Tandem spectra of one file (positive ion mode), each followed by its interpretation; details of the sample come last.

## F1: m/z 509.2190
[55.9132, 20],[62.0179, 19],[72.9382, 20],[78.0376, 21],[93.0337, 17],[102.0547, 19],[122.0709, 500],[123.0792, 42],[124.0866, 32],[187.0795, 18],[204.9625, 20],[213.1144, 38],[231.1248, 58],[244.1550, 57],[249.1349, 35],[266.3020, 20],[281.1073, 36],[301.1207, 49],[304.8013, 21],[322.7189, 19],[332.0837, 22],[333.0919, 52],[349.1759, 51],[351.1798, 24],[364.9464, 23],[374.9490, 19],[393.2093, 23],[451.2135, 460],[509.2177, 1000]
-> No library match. Formula: undetermined. Fragments with one fitting formula: 124.0866 C6H10N3+, 122.0709 C6H8N3+. tR 242 s.

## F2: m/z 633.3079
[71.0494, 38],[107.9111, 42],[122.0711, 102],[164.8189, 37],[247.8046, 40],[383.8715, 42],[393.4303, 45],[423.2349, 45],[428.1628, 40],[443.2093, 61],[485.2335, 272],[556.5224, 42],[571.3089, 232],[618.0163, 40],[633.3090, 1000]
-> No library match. Formula: undetermined. Fragments with one fitting formula: 122.0711 C6H8N3+, 71.0494 C4H7O+. tR 262 s.

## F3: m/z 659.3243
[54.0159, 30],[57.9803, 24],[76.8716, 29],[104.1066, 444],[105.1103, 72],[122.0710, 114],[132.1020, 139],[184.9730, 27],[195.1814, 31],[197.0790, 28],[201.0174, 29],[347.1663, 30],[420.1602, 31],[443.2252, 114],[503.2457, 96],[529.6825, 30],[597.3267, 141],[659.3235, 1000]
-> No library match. Formula: undetermined. Fragments with one fitting formula: 132.1020 C6H14NO2+, 122.0710 C6H8N3+, 104.1066 C5H14NO+. Possible markers: 104.1066 (choline). tR 339 s.

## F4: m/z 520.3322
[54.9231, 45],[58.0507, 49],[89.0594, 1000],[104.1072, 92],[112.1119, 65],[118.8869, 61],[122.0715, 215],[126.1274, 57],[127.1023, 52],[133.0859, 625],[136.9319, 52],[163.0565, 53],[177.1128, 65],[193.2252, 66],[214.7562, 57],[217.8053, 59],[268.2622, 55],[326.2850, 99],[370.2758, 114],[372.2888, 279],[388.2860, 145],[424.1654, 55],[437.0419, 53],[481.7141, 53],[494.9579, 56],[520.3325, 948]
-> [M+NH4]+ of C22H46O12, probably undecaethylene glycol, OCCOCCOCCOCCOCCOCCOCCOCCOCCOCCOCCO. Likely class: Organooxygen compounds. tR 360 s.
Assigned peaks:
89.0594: C4H9O2+
122.0715: C8H10O+•
133.0859: C6H13O3+
177.1128: C8H17O4+
268.2622: C17H34NO+
520.3325: C22H50NO12+ precursor
Candidates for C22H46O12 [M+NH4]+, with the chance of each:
83% undecaethylene glycol, OCCOCCOCCOCCOCCOCCOCCOCCOCCOCCOCCO
17% something else

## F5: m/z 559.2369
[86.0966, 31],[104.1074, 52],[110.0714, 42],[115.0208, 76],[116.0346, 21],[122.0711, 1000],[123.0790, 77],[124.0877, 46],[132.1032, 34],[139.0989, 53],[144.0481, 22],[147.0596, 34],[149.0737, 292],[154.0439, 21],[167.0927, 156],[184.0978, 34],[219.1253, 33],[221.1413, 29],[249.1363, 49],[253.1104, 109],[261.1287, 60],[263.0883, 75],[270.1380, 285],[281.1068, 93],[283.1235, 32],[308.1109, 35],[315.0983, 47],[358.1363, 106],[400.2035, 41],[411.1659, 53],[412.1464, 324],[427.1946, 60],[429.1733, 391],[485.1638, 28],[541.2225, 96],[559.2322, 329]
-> Likely formula C23H38N6O6S2 ([M+H]+, ion C23H39N6O6S2+). tR 291 s.
Assigned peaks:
104.1074: C5H14NO+
110.0714: C5H8N3+
115.0208: C5H7OS+
122.0711: C6H8N3+
149.0737: C5H13N2OS+
167.0927: C7H11N4O+
249.1363: C9H21N4O2S+
270.1380: C11H20N5OS+
412.1464: C17H26N5O3S2+ (C6H13NO3 lost)
427.1946: C18H31N6O2S2+ (C5H8O4 lost)
429.1733: C17H29N6O3S2+ (C6H10O3 lost)
541.2225: C23H37N6O5S2+ (H2O lost)
559.2322: C23H39N6O6S2+ precursor
Candidates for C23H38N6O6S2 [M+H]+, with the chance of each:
10% CC(=C(CCO)SSCCNC(=O)CCNC(=O)C(O)C(C)(C)CO)N(C=O)Cc1cnc(C)nc1N (in silico)
90% something else

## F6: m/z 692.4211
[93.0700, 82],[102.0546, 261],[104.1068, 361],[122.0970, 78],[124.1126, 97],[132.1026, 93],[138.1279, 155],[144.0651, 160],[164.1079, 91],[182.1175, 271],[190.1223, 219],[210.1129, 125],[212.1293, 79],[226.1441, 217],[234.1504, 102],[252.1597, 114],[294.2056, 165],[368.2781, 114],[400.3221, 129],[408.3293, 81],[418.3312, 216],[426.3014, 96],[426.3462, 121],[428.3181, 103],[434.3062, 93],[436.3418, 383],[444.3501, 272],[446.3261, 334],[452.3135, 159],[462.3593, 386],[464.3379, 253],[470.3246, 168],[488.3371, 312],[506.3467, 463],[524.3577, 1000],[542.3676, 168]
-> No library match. Candidate ion formulas, none certain: C38H64NO6P2+, score 0.16. Fragments with one fitting formula: 144.0651 C6H10NO3+, 138.1279 C9H16N+, 124.1126 C8H14N+, 122.0970 C8H12N+, 104.1068 C5H14NO+, 102.0546 C4H8NO2+, 93.0700 C7H9+. Possible markers: 104.1068 (choline). tR 352 s.

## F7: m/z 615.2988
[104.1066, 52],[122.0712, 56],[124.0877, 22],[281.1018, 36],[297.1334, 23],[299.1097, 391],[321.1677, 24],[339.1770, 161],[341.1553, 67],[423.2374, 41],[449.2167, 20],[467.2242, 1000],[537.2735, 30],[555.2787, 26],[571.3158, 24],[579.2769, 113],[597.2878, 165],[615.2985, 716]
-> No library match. Formula: undetermined. Losses from the precursor: H2O to 597.2878, 2 H2O to 579.2769. Fragments with one fitting formula: 104.1066 C5H14NO+. tR 338 s.

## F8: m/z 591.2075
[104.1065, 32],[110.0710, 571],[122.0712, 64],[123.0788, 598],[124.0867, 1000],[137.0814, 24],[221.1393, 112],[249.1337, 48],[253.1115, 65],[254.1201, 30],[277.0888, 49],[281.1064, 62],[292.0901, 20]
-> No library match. Formula: undetermined. Fragments with one fitting formula: 124.0867 C6H10N3+, 110.0710 C5H8N3+. Possible markers: 110.0710 (histidine immonium). tR 306 s.

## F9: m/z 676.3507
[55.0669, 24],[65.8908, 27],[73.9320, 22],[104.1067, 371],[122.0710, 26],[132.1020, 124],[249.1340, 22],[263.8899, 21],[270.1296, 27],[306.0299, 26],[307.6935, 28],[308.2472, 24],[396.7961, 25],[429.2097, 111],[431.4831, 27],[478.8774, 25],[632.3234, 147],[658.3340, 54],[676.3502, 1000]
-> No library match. Formula: undetermined. Fragments with one fitting formula: 132.1020 C6H14NO2+, 122.0710 C6H8N3+, 104.1067 C5H14NO+. Possible markers: 104.1067 (choline). tR 294 s.

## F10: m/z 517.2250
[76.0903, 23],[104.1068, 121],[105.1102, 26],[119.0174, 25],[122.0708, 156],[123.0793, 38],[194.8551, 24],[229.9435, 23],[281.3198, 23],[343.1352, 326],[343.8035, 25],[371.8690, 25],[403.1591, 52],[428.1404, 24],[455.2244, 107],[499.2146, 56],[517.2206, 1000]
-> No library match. Candidate ion formulas, none certain: C26H31F2N4O5+, score 0.16. Losses from the precursor: H2O to 499.2146. Fragments with one fitting formula: 122.0708 C6H8N3+, 104.1068 C5H14NO+. Possible markers: 104.1068 (choline). tR 266 s.

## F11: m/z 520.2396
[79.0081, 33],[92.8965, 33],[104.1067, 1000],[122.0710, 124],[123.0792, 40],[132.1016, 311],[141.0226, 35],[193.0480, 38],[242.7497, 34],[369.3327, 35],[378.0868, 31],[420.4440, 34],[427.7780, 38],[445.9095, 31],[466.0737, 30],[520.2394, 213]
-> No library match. Formula: undetermined. Fragments with one fitting formula: 132.1016 C6H14NO2+, 122.0710 C6H8N3+, 104.1067 C5H14NO+. Possible markers: 104.1067 (choline). tR 236 s.

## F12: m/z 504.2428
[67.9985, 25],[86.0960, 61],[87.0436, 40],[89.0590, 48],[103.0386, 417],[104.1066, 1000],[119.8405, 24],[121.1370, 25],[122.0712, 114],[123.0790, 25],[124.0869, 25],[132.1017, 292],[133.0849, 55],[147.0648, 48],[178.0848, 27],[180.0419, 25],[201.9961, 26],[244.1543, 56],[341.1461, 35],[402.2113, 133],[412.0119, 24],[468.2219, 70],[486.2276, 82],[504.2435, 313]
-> Best ion formula, uncertain: C23H38NO11+. tR 244 s.
Assigned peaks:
86.0960: C5H12N+
87.0436: C4H7O2+
89.0590: C4H9O2+
103.0386: C4H7O3+
104.1066: C5H14NO+
132.1017: C6H14NO2+
133.0849: C6H13O3+
147.0648: C6H11O4+
244.1543: C12H22NO4+
402.2113: C19H32NO8+ (C4H6O3 lost)
468.2219: C23H34NO9+ (2 H2O lost)
504.2435: C23H38NO11+ precursor

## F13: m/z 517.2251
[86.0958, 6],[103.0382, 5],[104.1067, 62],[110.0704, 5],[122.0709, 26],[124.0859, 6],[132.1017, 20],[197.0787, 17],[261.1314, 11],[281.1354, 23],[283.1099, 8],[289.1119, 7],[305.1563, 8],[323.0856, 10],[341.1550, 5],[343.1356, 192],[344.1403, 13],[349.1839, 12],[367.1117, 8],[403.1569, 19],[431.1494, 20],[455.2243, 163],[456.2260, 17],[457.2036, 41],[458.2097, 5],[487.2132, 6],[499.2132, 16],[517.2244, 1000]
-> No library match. Formula: undetermined. Losses from the precursor: C2H4O2 to 457.2036. Fragments with one fitting formula: 132.1017 C6H14NO2+, 122.0709 C6H8N3+, 104.1067 C5H14NO+. Possible markers: 104.1067 (choline). tR 287 s.

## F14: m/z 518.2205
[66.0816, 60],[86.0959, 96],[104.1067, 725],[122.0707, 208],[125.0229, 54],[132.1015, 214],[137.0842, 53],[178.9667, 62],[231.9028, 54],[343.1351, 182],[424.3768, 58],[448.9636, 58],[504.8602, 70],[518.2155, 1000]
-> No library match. Formula: undetermined. Fragments with one fitting formula: 122.0707 C6H8N3+, 104.1067 C5H14NO+, 86.0959 C5H12N+. Possible markers: 104.1067 (choline). tR 251 s.

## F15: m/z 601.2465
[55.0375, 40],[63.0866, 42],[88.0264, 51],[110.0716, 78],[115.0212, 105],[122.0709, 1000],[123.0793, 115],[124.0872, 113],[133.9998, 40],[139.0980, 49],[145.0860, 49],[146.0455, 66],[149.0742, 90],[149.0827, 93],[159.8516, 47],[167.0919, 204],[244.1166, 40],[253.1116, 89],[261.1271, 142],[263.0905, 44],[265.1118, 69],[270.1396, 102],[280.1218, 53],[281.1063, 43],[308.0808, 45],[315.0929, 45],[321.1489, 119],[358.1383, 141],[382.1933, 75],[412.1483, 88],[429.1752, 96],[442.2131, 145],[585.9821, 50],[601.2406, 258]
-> Best ion formula, uncertain: C25H41N6O7S2+. tR 273 s.
Assigned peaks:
110.0716: C5H8N3+
115.0212: C5H7OS+
122.0709: C6H8N3+
124.0872: C6H10N3+
139.0980: C6H11N4+
145.0860: C7H13O3+
149.0742: C5H13N2OS+
149.0827: C7H9N4+
244.1166: C11H18NO5+
253.1116: C11H17N4OS+
265.1118: C12H17N4OS+
270.1396: C7H20N5O6+
601.2406: C25H41N6O7S2+ precursor

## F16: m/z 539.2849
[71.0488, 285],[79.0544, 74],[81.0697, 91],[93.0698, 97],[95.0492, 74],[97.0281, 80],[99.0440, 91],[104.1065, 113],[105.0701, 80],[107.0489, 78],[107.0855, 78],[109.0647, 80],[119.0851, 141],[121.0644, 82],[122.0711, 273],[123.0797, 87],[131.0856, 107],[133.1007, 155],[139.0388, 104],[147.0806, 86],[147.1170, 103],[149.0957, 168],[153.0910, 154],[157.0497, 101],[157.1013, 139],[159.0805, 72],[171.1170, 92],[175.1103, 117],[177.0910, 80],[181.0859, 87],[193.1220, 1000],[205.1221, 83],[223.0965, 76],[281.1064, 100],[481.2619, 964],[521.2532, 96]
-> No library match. Formula: undetermined. Fragments with one fitting formula: 171.1170 C13H15+, 157.1013 C12H13+, 147.1170 C11H15+, 139.0388 C7H7O3+, 133.1007 C10H13+, 131.0856 C10H11+, 122.0711 C6H8N3+, 119.0851 C9H11+, 109.0647 C7H9O+, 107.0855 C8H11+, 105.0701 C8H9+, 104.1065 C5H14NO+, 99.0440 C5H7O2+, 95.0492 C6H7O+, 93.0698 C7H9+, 81.0697 C6H9+, 79.0544 C6H7+. tR 337 s.

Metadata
Source: Ostreopsis
MS platform: LTQ Orbitrap Elite
Preparation in this study: Culture supernatant extracted by solid phase extraction on PPL at pH 2 or pH 8, eluted with methanol; LC-MS/MS on LTQ Orbitrap Elite, HCD 25 fragmentation in some runs.
Sample: material: culture supernatant; method: high m/z range; extract: PPL solid phase extraction at pH 8
Study: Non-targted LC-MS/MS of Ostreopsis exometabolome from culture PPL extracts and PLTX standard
